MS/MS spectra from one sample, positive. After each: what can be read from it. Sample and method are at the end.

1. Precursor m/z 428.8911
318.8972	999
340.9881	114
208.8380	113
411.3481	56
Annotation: Ion formula C9H16Cl6O4P+; adduct and structure open. This scan alone may not settle the call. It comes off at 5287 s.

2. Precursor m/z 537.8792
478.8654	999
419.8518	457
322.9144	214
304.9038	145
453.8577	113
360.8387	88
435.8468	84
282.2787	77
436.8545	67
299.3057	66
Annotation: Likely inorganic or metal-containing ion. It comes off at 5292 s.

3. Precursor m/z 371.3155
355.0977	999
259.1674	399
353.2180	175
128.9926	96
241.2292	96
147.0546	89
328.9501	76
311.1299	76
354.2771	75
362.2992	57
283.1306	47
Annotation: Ion formula C22H43O4+; adduct and structure open. This scan alone may not settle the call. Much of the strong signal is not assigned to this ion. It comes off at 5294 s.

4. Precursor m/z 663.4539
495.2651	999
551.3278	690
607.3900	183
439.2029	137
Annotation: [M+H]+ of C42H63O4P, probably Tris(2,4-di-tert-butylphenyl)phosphate, CC(C)(C)c1ccc(OP(=O)(Oc2ccc(C(C)(C)C)cc2C(C)(C)C)Oc2ccc(C(C)(C)C)cc2C(C)(C)C)c(C(C)(C)C)c1. It comes off at 5296 s.
Structure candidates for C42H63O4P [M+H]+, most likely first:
- Tris(2,4-di-tert-butylphenyl)phosphate, CC(C)(C)c1ccc(OP(=O)(Oc2ccc(C(C)(C)C)cc2C(C)(C)C)Oc2ccc(C(C)(C)C)cc2C(C)(C)C)c(C(C)(C)C)c1: 0.80
- tris(3,5-ditert-butylphenyl) phosphate, CC(C)(C)c1cc(OP(=O)(Oc2cc(C(C)(C)C)cc(C(C)(C)C)c2)Oc2cc(C(C)(C)C)cc(C(C)(C)C)c2)cc(C(C)(C)C)c1: 0.04
- other: 0.16

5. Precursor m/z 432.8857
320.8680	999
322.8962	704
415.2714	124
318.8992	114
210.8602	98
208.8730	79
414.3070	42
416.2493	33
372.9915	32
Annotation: Likely inorganic or metal-containing ion. This scan alone may not settle the call. It comes off at 5300 s.

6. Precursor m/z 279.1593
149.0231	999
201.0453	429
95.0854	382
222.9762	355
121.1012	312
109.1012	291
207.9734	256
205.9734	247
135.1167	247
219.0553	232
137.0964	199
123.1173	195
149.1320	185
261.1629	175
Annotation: Tentatively Dibutyl phthalate, CCCCOC(=O)c1ccccc1C(=O)OCCCC or a related isomer (C16H22O4, [M+H]+). Class: Benzene and substituted derivatives. It comes off at 5308 s.
Structure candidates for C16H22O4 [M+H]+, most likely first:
- Dibutyl phthalate, CCCCOC(=O)c1ccccc1C(=O)OCCCC: 0.07
- Octyl hydrogen phthalate, CCCCCCCCOC(=O)c1ccccc1C(=O)O: 0.03
- other: 0.90

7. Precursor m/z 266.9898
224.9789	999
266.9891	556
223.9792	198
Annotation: Likely inorganic or metal-containing ion. It comes off at 5315 s.

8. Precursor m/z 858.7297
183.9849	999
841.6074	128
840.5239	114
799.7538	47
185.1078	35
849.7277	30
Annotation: Tentative composition C50H101NO7P+. This ion alone may not settle the call. Much of the strong signal is not assigned to this ion. It comes off at 5319 s.

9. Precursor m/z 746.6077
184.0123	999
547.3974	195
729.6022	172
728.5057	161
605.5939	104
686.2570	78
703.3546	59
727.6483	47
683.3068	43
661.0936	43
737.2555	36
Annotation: Tentative composition C42H85NO7P+. It comes off at 5320 s.

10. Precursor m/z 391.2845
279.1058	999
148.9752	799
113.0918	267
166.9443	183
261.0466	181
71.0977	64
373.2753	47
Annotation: C24H39O4+; most likely C24H38O4 as [M+H]+. No structure assigned. Much of the strong signal is not assigned to this ion. It comes off at 5322 s.

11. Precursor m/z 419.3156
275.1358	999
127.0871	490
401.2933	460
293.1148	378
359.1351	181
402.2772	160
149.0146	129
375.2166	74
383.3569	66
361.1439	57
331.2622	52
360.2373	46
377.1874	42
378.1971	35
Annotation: Tentative composition C26H43O4+. This scan alone may not settle the call. Much of the strong signal is not assigned to this ion. It comes off at 5326 s.

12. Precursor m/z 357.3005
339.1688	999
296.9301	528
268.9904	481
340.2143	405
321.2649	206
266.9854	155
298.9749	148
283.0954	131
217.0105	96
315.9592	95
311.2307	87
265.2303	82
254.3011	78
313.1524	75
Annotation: Tentative composition C21H41O4+. This scan alone may not settle the call. It comes off at 5332 s.

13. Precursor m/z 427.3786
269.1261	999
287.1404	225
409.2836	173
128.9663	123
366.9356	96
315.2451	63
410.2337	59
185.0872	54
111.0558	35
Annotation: Ion formula C26H51O4+; adduct and structure open. This scan alone may not settle the call. Much of the strong signal is not assigned to this ion. It comes off at 5333 s.

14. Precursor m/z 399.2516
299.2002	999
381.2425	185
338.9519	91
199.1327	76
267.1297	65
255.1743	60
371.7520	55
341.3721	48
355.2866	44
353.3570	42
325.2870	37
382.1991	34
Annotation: Ion formula C18H40O7P+; adduct and structure open. This scan alone may not settle the call. It comes off at 5336 s.

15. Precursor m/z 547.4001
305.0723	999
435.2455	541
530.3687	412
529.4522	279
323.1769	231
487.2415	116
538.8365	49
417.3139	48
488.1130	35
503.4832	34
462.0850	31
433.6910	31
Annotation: Ion formula C33H55O6+; adduct and structure open. This scan alone may not settle the call. Much of the strong signal is not assigned to this ion. It comes off at 5339 s.

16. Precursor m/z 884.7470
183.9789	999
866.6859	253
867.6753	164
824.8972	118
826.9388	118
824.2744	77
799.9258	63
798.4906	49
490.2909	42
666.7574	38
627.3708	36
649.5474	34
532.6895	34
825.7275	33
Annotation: A weak lead: PC O-44:2, C52H102NO7P, [M+H]+. This scan alone may not settle the call. It comes off at 5340 s.

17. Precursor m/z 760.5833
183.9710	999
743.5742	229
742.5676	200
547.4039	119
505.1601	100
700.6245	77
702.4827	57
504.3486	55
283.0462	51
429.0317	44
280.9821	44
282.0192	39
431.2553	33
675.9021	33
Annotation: Tentative composition C42H83NO8P+. This scan alone may not settle the call. Much of the strong signal is not assigned to this ion. It comes off at 5342 s.

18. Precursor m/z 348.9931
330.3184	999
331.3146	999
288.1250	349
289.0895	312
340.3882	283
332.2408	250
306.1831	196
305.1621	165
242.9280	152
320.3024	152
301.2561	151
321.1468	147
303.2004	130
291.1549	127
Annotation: Likely inorganic or metal-containing ion. This scan alone may not settle the call. It comes off at 5343 s.

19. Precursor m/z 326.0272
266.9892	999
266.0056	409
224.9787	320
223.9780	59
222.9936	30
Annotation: Likely inorganic or metal-containing ion. This scan alone may not settle the call. It comes off at 5346 s.

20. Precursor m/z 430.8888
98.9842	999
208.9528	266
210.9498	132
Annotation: Likely inorganic or metal-containing ion. It comes off at 5347 s.

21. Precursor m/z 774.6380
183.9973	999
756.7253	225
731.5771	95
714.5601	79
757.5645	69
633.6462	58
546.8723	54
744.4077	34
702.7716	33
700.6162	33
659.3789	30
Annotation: Tentative composition C44H89NO7P+. It comes off at 5350 s.

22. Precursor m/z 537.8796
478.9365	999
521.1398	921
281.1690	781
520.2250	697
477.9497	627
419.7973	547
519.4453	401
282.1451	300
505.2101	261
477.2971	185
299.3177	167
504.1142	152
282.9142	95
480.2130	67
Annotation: Likely inorganic or metal-containing ion. This scan alone may not settle the call. It comes off at 5357 s.

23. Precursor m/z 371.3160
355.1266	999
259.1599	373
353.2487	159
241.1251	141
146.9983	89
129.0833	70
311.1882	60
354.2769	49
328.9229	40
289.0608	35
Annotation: Ion formula C22H43O4+; adduct and structure open. This scan alone may not settle the call. Much of the strong signal is not assigned to this ion. It comes off at 5359 s.

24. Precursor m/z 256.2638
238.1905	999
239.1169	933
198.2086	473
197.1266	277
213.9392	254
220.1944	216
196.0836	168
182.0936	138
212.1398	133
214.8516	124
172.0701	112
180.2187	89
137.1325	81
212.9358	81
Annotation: Tentative composition C16H34NO+. Much of the strong signal is not assigned to this ion. It comes off at 5361 s.

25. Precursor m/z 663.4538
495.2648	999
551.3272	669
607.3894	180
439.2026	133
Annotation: Peaks explained: 607.3894 C38H56O4P+, 551.3272 C34H48O4P+, 495.2648 C30H40O4P+. [M+H]+ of C42H63O4P, probably Tris(2,4-di-tert-butylphenyl)phosphate, CC(C)(C)c1ccc(OP(=O)(Oc2ccc(C(C)(C)C)cc2C(C)(C)C)Oc2ccc(C(C)(C)C)cc2C(C)(C)C)c(C(C)(C)C)c1. It comes off at 5362 s.
Structure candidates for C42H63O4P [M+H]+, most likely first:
- Tris(2,4-di-tert-butylphenyl)phosphate, CC(C)(C)c1ccc(OP(=O)(Oc2ccc(C(C)(C)C)cc2C(C)(C)C)Oc2ccc(C(C)(C)C)cc2C(C)(C)C)c(C(C)(C)C)c1: 0.80
- tris(3,5-ditert-butylphenyl) phosphate, CC(C)(C)c1cc(OP(=O)(Oc2cc(C(C)(C)C)cc(C(C)(C)C)c2)Oc2cc(C(C)(C)C)cc(C(C)(C)C)c2)cc(C(C)(C)C)c1: 0.04
- other: 0.16

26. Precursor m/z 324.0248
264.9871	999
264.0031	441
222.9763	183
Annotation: Formula candidates: C8H16KNO8P+ (100% of fragment height). Losses from the precursor: C2H4O2 to 264.0031. It comes off at 5363 s.

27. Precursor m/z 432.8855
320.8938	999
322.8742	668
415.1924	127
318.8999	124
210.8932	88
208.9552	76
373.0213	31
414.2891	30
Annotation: Likely inorganic or metal-containing ion. This scan alone may not settle the call. It comes off at 5365 s.

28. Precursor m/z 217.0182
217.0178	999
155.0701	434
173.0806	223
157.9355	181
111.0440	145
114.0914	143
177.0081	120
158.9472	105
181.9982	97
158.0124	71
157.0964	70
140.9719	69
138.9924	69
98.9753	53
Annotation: Fragments with one fitting formula: 111.0440 C6H7O2+. It comes off at 5368 s.

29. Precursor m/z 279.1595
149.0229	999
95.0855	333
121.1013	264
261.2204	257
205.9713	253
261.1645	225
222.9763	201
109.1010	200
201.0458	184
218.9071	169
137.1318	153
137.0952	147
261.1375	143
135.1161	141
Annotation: C16H23O4+; most likely C16H22O4 as [M+H]+. No structure assigned. Class: Benzene and substituted derivatives. It comes off at 5373 s.

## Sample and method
Species: Homo sapiens
Instrument: LTQ Orbitrap Velos
Strain: Calu-3
Treatment: pandemic H1N1 influenza virus (Cal04)
Method: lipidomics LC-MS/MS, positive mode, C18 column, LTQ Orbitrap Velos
Time: 7 h
Material: cultured lung cells, lipid extract
Extract: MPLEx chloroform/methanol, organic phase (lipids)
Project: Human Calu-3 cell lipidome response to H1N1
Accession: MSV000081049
